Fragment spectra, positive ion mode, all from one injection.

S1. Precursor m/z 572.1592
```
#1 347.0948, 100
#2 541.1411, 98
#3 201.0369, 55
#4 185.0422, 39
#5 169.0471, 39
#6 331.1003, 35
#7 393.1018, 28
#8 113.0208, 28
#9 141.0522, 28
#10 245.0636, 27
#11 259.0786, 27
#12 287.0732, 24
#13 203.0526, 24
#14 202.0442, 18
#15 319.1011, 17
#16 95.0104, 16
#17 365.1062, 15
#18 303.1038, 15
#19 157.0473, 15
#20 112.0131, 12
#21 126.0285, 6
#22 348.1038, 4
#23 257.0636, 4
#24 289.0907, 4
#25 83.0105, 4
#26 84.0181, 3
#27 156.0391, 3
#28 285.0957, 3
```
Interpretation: Main product ions: 347.0948 C12H20NaO10+, 201.0369 C6H10NaO6+. Tentative composition C22H31NNaO15+. (p = 0.64). Retention 2.1 min.

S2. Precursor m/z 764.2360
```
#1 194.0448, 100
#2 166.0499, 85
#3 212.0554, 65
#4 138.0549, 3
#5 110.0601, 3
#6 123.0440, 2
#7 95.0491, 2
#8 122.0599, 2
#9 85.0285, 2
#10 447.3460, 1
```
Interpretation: Tentatively DIMBOA + O-Hex, COc1ccc2c(c1)OC(OC1OC(CO)C(O)C(O)C1O)C(=O)N2O or a related isomer (C15H19NO10, [2M+NH4]+). Another ion of the same compound would help confirm this. (p = 0.55). Retention 2.0 min.

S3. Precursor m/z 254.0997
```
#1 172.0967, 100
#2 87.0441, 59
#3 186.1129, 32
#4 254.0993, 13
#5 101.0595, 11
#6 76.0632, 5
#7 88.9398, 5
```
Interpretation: Fragment formulas: 186.1129 C9H16NO3+, 172.0967 C8H14NO3+, 101.0595 C5H9O2+, 87.0441 C4H7O2+. [M+Na]+ of C10H17NO5; best candidate, uncertain: 2-[acetyl(2-acetyloxyethyl)amino]ethyl acetate, CC(=O)OCCN(CCOC(C)=O)C(C)=O. Likely class: Carboxylic acids and derivatives. (p = 0.64). Retention 2.3 min.
Possible structures for C10H17NO5 [M+Na]+ (probability): 0.64 2-[acetyl(2-acetyloxyethyl)amino]ethyl acetate, CC(=O)OCCN(CCOC(C)=O)C(C)=O; 0.36 something else

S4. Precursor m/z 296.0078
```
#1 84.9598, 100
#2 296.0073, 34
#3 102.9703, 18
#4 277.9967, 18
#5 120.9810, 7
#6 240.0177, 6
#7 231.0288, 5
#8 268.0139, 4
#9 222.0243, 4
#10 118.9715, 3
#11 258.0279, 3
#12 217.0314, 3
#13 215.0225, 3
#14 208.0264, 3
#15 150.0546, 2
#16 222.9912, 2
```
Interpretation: Reads as inorganic or metal-containing ion. This scan alone may not settle the call. (p = 0.67). Retention 2.2 min.

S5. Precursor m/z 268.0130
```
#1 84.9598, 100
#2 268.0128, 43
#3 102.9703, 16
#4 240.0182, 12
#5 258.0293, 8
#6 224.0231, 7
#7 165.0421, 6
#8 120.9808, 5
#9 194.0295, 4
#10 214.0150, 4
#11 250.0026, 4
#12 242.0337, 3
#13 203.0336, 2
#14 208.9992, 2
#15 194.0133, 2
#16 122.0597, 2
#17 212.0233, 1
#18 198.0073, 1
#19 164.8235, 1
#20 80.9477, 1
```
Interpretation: Losses from the precursor: CO to 240.0182. Tentative formulas, best first: C9H12KNO4P+ (81% of fragment height). Retention 2.1 min.

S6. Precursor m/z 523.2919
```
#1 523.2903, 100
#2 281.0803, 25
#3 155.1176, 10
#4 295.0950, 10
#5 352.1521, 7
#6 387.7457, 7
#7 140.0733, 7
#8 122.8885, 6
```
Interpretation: C29H39N4O5+; most likely C29H38N4O5 as [M+H]+. No structure assigned. This scan alone may not settle the call. (p = 0.89). Retention 2.3 min.
Possible structures for C29H38N4O5 [M+H]+ (probability): 0.09 Ephedradine B, COc1cc(C2Oc3ccc4cc3C2C(=O)N2CCCCNCCCNC4CC(O)=NCCC2)ccc1O; 0.05 COc1cc2cc3c1OC(c1ccc(O)cc1)C3C(=O)N1CCCCNCCCNC2CC(=O)NCCC1; 0.04 COc1ccc(C2Oc3c(O)cc4cc3C2C(=O)N2CCCCNCCCNC4CC(=O)NCCC2)cc1 (in silico); 0.82 something else

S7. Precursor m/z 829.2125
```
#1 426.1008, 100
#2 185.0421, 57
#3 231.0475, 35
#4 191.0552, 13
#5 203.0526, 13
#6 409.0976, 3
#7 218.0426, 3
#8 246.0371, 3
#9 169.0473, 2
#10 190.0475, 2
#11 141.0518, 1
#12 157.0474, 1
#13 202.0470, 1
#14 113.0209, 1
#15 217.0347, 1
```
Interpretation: Fragments: 231.0475 C7H12NaO7+, 191.0552 C7H11O6+, 185.0421 C6H10NaO5+. Tentative composition C32H42N2NaO22+. Likely class: Organooxygen compounds. (p = 0.54). Retention 2.0 min.

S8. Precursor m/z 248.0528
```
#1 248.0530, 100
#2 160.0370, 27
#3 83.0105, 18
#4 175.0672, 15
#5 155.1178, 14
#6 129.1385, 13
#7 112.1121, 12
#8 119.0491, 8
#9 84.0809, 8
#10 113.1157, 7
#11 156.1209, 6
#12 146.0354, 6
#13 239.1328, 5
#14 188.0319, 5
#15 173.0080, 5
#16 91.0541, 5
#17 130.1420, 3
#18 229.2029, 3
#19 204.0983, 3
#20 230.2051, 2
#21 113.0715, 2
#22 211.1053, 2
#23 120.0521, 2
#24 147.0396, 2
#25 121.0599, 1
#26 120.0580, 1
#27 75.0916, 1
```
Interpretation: Losses from the precursor: C2H4O2 to 188.0319. Ion formula C10H11NNaO5+; adduct and structure open. Another ion of the same compound would help confirm this. Retention 2.1 min.

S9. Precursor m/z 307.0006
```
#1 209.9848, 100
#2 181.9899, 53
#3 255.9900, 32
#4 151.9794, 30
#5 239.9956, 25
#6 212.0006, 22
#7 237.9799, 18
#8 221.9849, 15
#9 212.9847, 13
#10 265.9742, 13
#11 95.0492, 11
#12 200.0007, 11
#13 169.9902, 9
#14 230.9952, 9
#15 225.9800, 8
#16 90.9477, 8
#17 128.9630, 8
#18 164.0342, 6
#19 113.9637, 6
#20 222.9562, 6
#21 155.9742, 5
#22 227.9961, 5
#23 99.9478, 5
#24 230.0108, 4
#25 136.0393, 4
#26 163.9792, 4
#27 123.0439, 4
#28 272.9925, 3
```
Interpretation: Likely iron adduct ion: FeC11H11N2O5+. (p = 0.84). Retention 2.1 min.

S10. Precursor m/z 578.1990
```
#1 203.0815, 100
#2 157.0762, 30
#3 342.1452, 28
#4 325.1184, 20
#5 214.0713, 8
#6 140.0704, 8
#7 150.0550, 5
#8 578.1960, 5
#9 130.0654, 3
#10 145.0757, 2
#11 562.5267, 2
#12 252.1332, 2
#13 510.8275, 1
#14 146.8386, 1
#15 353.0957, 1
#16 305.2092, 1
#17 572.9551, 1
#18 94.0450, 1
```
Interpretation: Fragments with one fitting formula: 157.0762 C10H9N2+. Tentative formulas, best first: C26H32N3O12+ (87% of fragment height); C18H38N5O12P2+ (87% of fragment height). Retention 2.1 min.

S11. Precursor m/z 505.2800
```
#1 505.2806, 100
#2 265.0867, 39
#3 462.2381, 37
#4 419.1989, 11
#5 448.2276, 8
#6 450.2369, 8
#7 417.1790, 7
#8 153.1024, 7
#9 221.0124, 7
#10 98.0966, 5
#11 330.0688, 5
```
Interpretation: Assigned ions: 462.2381 C27H32N3O4+, 450.2369 C26H32N3O4+, 417.1790 C25H25N2O4+, 265.0867 C17H13O3+, 153.1024 C8H13N2O+, 98.0966 C6H12N+. Tentative composition C29H37N4O4+. (p = 0.59). Retention 2.2 min.

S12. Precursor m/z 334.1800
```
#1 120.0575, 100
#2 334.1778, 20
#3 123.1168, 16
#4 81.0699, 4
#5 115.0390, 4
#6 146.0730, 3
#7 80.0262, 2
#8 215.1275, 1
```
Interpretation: Assigned ions: 123.1168 C9H15+, 120.0575 C5H11ClN+. C16H29ClNO4+; most likely C16H28ClNO4 as [M+H]+. No structure assigned. (p = 0.77). Retention 2.2 min.
Possible structures for C16H28ClNO4 [M+H]+ (probability): 0.14 CC1(C)CC(OC(=O)CCCC(=O)O)CC(C)(C)N1CCCl (in silico); 0.86 something else

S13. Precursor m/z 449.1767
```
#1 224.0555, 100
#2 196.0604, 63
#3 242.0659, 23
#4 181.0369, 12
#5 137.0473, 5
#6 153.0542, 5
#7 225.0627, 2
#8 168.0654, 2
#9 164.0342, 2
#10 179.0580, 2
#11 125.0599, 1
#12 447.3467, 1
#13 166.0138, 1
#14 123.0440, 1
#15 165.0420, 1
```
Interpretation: Peaks explained: 242.0659 C10H12NO6+, 224.0555 C10H10NO5+, 196.0604 C9H10NO4+, 153.0542 C8H9O3+. C18H29N2O11+; most likely C18H25NO11 as [M+NH4]+. No structure assigned. (p = 0.76). Retention 2.0 min.

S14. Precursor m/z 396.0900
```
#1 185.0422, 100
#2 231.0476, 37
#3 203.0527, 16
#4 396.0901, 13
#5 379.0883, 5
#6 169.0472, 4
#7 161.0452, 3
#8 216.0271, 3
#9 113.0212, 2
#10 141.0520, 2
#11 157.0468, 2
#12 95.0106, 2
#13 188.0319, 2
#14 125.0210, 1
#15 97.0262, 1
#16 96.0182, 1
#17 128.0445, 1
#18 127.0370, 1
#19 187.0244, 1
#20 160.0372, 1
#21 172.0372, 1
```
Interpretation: Assigned ions: 231.0476 C7H12NaO7+, 203.0527 C6H12NaO6+, 185.0422 C6H10NaO5+. Likely DIMBOA + O-Hex, COc1ccc2c(c1)OC(OC1OC(CO)C(O)C(O)C1O)C(=O)N2O or a close isomer (C15H19NO10, [M+Na]+). (p = 0.86). Retention 2.0 min.
Possible structures for C15H19NO10 [M+Na]+ (probability): 0.86 DIMBOA + O-Hex, COc1ccc2c(c1)OC(OC1OC(CO)C(O)C(O)C1O)C(=O)N2O; 0.14 something else

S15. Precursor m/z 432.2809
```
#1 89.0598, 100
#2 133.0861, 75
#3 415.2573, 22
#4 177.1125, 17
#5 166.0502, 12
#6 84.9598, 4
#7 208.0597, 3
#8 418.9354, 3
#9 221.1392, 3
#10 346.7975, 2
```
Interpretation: Peaks explained: 177.1125 C8H17O4+, 166.0502 C8H8NO3+, 133.0861 C6H13O3+, 89.0598 C4H9O2+. Likely Nonaethylene glycol, OCCOCCOCCOCCOCCOCCOCCOCCOCCO (C18H38O10, [M+NH4]+). Likely class: Organooxygen compounds. (p = 0.87). Retention 2.1 min.
Possible structures for C18H38O10 [M+NH4]+ (probability): 0.87 Nonaethylene glycol, OCCOCCOCCOCCOCCOCCOCCOCCOCCO; 0.13 something else

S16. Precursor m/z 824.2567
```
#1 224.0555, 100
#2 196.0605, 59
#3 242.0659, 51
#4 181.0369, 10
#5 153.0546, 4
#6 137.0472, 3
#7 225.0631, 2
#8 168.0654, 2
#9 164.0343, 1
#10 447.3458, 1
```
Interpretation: C32H46N3O22+; most likely C16H21NO11 as [2M+NH4]+. No structure assigned. Likely class: Organooxygen compounds. Another ion of the same compound would help confirm this. (p = 0.87). Retention 2.0 min.

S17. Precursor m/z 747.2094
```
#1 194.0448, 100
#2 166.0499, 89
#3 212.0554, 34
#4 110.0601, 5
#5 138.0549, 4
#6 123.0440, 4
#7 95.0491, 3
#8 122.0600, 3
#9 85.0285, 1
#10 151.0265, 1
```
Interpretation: Fragments: 212.0554 C9H10NO5+, 194.0448 C9H8NO4+, 166.0499 C8H8NO3+, 110.0601 C6H8NO+. Tentative composition C30H39N2O20+. Likely class: Organooxygen compounds. (p = 0.88). Retention 2.0 min.
Possible structures for C15H19NO10 [2M+H]+ (probability): 0.30 DIMBOA + O-Hex, COc1ccc2c(c1)OC(OC1OC(CO)C(O)C(O)C1O)C(=O)N2O; 0.70 something else

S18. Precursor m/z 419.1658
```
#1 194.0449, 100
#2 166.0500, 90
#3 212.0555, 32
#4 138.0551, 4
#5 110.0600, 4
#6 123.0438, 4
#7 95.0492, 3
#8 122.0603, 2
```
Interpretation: Peaks explained: 212.0555 C9H10NO5+, 194.0449 C9H8NO4+, 166.0500 C8H8NO3+, 138.0551 C7H8NO2+, 110.0600 C6H8NO+. C17H27N2O10+; most likely C17H23NO10 as [M+NH4]+. No structure assigned. (p = 0.84). Retention 2.0 min.

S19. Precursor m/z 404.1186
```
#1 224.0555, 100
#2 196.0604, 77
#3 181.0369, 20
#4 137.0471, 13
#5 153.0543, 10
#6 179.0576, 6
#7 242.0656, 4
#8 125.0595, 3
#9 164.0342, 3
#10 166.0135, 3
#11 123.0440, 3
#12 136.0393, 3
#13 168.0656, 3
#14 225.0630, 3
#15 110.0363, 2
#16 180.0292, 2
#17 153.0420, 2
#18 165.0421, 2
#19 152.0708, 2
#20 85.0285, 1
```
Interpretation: Losses from the precursor: C6H12O6 to 224.0555. Peaks explained: 224.0555 C10H10NO5+, 196.0604 C9H10NO4+, 153.0543 C8H9O3+. Tentatively COc1ccc2c(c1OC)OC(OC1OC(CO)C(O)C(O)C1O)C(=O)N2O or a related isomer (C16H21NO11, [M+H]+). Likely class: Organooxygen compounds. (p = 0.58). Retention 2.0 min.
Possible structures for C16H21NO11 [M+H]+ (probability): 0.58 COc1ccc2c(c1OC)OC(OC1OC(CO)C(O)C(O)C1O)C(=O)N2O; 0.03 COc1cc2c(cc1OC)N(O)C(=O)C(OC1OC(CO)C(O)C(O)C1O)O2 (in silico); 0.39 something else

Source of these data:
Organism or sample type: Zea mays, Bacillus subtilis
Acquired on: Q-Exactive
Preparation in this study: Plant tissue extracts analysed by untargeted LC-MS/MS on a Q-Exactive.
Sample: material: root; time: time point T4
Study: Corn Time Laps II
